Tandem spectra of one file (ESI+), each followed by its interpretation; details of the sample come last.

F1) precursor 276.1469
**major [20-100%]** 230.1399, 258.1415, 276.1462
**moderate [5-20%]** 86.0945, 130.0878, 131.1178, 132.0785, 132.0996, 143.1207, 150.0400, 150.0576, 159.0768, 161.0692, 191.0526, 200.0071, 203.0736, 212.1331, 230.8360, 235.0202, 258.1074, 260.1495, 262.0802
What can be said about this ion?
Neutral losses: CH2O2 to 230.1399, C6H10O4 to 130.0878. No formula scored well. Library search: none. RT = 0.6 min

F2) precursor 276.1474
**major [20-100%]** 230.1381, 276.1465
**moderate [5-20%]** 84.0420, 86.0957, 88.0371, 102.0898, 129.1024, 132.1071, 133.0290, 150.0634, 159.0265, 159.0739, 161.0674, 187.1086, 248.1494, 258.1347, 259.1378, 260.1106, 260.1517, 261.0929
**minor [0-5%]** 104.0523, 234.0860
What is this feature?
By mass alone: 129.1024 C6H13N2O+, 86.0957 C5H12N+. No formula scored well. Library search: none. RT = 0.7 min

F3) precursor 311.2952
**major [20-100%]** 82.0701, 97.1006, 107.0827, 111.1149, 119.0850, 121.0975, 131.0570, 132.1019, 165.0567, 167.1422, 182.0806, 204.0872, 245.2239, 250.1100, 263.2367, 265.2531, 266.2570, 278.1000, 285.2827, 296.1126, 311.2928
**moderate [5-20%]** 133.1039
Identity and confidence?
Neutral losses: C2H6O to 265.2531. By mass alone: 97.1006 C7H13+. No formula scored well. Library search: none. RT = 0.7 min

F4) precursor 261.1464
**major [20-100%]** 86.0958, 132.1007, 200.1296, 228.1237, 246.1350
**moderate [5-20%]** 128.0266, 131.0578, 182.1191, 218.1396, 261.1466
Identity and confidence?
Best ion formula, uncertain: C11H21N2O5+. This scan alone may not settle the call. RT = 0.6 min

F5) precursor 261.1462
**major [20-100%]** 86.0950, 132.1016 [C6H14NO2+]
**moderate [5-20%]** 200.1299, 228.1252, 246.1344
**minor [0-5%]** 133.1038, 261.1436 [C11H21N2O5+ precursor]
Which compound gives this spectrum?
C11H21N2O5+; most likely C11H20N2O5 as [M+H]+. No structure assigned. This scan alone may not settle the call. (p = 0.73). RT = 0.6 min

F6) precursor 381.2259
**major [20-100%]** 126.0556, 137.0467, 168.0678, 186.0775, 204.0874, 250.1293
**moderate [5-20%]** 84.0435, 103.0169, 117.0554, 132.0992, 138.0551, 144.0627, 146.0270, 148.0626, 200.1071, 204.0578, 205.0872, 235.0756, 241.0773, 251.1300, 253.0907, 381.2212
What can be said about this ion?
By mass alone: 138.0551 C7H8NO2+, 126.0556 C6H8NO2+, 117.0554 C5H9O3+. No formula scored well. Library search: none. RT = 0.6 min

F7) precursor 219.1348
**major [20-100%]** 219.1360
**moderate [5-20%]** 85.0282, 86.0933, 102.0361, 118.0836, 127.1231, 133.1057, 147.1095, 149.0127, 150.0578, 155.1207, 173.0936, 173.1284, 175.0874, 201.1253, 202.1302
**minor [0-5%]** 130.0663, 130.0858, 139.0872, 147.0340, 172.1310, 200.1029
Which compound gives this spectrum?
Neutral losses: CH2O2 to 173.1284. By mass alone: 127.1231 C7H15N2+, 85.0282 C4H5O2+. No formula scored well. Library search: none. RT = 0.6 min

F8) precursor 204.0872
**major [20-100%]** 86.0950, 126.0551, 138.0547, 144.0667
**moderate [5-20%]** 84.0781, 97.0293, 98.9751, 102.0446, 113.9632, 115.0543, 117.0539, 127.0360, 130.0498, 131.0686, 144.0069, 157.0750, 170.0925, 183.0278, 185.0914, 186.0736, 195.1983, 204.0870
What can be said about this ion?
The ion is C8H14NO5+. RT = 0.7 min

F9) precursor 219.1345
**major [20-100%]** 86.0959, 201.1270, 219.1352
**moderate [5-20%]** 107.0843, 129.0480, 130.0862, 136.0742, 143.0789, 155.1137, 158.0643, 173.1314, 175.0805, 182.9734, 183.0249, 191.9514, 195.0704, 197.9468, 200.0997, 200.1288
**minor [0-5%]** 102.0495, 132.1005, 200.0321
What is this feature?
C9H19N2O4+; most likely C9H18N2O4 as [M+H]+. No structure assigned. RT = 0.5 min

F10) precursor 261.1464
**major [20-100%]** 86.0954, 132.1013 [C6H14NO2+], 200.1301, 246.1345
**moderate [5-20%]** 182.1183 [C10H16NO2+], 218.1406, 228.1263
**minor [0-5%]** 130.0486, 147.0774 [C5H11N2O3+]
Annotation?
C11H21N2O5+; most likely C11H20N2O5 as [M+H]+. No structure assigned. Likely class: Carboxylic acids and derivatives. This scan alone may not settle the call. (p = 0.77). RT = 0.6 min

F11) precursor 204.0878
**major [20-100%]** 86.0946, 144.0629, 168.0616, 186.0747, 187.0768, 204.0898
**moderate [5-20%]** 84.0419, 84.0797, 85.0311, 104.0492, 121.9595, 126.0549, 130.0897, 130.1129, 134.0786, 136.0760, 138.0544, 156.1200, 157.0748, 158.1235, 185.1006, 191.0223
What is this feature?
The ion is C8H14NO5+. RT = 0.7 min

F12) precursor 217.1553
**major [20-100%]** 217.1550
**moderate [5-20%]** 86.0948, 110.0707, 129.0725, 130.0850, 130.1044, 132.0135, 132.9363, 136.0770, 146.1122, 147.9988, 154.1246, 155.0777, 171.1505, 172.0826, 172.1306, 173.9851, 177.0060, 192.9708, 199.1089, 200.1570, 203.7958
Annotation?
Best ion formula, uncertain: C10H21N2O3+. This scan alone may not settle the call. Much of the strong signal is not assigned to this ion. RT = 0.7 min

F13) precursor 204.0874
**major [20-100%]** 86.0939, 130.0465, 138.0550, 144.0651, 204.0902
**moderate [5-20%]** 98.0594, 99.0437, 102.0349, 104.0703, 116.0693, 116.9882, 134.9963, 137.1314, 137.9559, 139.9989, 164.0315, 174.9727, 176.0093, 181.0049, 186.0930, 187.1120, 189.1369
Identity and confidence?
Best ion formula, uncertain: C8H14NO5+. Much of the strong signal is not assigned to this ion. RT = 0.7 min

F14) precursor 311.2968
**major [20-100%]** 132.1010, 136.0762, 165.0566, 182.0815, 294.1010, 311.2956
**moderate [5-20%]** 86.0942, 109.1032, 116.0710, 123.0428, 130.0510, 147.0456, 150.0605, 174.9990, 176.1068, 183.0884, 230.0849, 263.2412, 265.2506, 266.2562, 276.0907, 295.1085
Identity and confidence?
The ion is C20H39O2+. This scan alone may not settle the call. Much of the strong signal is not assigned to this ion. RT = 0.5 min

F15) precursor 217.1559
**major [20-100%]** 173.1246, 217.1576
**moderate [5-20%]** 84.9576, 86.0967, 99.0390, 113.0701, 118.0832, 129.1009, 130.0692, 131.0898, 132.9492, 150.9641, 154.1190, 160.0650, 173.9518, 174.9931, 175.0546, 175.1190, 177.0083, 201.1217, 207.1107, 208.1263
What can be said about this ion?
By mass alone: 86.0967 C5H12N+. No formula scored well. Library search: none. RT = 0.7 min

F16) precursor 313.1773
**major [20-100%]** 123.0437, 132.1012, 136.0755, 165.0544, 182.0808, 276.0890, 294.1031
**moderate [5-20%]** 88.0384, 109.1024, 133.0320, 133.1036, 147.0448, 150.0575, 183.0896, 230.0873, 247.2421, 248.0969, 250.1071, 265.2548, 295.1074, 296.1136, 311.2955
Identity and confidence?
Formula candidates: C15H25N2O5+ (52% of fragment height). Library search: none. RT = 0.5 min

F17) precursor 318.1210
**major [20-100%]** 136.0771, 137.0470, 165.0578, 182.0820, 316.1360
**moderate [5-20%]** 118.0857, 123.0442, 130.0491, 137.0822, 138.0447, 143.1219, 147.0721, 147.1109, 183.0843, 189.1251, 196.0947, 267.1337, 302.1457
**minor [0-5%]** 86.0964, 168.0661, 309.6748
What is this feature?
By mass alone: 130.0491 C5H8NO3+, 123.0442 C7H7O2+, 118.0857 C5H12NO2+. No formula scored well. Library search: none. RT = 0.5 min

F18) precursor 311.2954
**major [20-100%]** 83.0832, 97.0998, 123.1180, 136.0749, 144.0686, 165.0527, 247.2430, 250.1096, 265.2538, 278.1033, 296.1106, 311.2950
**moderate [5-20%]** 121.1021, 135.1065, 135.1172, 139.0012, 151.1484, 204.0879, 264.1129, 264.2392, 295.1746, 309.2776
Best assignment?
Best ion formula, uncertain: C20H39O2+. Much of the strong signal is not assigned to this ion. RT = 0.7 min

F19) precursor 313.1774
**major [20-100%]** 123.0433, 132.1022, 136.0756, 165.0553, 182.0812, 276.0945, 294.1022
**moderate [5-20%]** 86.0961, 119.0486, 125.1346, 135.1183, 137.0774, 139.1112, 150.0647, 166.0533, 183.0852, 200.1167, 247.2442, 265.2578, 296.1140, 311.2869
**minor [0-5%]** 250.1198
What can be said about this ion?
By mass alone: 132.1022 C6H14NO2+, 86.0961 C5H12N+. Formula candidates: C15H25N2O5+ (58% of fragment height). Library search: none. RT = 0.5 min

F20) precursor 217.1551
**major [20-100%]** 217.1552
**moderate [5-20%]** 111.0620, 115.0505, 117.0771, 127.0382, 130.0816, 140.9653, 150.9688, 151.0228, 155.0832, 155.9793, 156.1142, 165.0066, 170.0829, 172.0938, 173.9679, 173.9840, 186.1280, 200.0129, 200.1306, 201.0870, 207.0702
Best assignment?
Best ion formula, uncertain: C10H21N2O3+. This scan alone may not settle the call. Much of the strong signal is not assigned to this ion. RT = 0.6 min

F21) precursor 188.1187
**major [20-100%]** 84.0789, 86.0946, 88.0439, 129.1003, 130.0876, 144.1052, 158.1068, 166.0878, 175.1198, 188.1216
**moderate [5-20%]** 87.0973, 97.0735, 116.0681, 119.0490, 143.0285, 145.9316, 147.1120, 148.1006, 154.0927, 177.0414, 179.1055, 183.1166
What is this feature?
Neutral losses: CH2O to 158.1068. No formula scored well. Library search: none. RT = 0.7 min

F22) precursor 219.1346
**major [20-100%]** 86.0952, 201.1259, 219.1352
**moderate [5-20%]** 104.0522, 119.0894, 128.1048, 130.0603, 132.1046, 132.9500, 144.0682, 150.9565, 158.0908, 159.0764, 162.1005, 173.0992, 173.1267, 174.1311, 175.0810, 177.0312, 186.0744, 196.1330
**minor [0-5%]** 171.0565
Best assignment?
C9H19N2O4+; most likely C9H18N2O4 as [M+H]+. No structure assigned. RT = 0.6 min

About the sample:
Species: Mus musculus
Mass spectrometer: maXis
Study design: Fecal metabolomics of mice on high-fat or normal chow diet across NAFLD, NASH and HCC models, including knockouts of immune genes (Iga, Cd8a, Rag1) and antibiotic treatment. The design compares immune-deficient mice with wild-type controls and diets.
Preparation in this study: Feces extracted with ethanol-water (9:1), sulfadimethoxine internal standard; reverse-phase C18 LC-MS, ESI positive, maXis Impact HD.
Sample metadata: time: 11 months; method: reverse phase C18, ESI positive, maXis Impact HD; treatment: high-fat diet; material: feces; antibiotics: none; health: obese no IgA; strain: C57Bl/6; genotype: Iga knockout; extract: ethanol-water (9:1)
Data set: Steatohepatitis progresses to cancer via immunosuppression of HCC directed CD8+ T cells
Keywords: Steatohepatitis, cancer, immunosuppression, NASH, NAFLD, HCC
